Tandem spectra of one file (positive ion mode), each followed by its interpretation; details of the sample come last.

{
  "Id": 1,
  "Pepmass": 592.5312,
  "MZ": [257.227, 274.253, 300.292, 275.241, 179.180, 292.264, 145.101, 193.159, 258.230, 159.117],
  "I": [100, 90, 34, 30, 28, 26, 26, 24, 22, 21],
  "label": ["C19H29+", "C19H32N+", "", "", "C13H23+", "C19H34NO+", "C11H13+", "C13H21O+", "", "C12H15+"]
}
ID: A weak lead: Cer 37:3;O3, C37H69NO4, [M+H]+. Retention 11.0 min.

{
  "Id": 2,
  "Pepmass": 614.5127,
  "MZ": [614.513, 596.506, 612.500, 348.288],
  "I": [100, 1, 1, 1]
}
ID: The ion is C37H69NNaO4+. Another ion of the same compound would help confirm this. Retention 11.1 min.

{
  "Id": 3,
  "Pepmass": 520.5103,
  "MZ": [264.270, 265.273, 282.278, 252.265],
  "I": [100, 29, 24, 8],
  "label": ["C18H34N+", "", "C18H36NO+", ""]
}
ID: Likely the lipid Cer 34:1;O2 (C34H67NO3, [M+H-H2O]+). Retention 11.4 min.

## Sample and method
Source given for the study: food metagenome
MS platform: maXis
This injection: method: C18 reverse phase UHPLC, ESI positive, Bruker maXis impact HD; material: Mackerel_raw
Data set: GFOP - Food - Beverage - Data set 1
Tags: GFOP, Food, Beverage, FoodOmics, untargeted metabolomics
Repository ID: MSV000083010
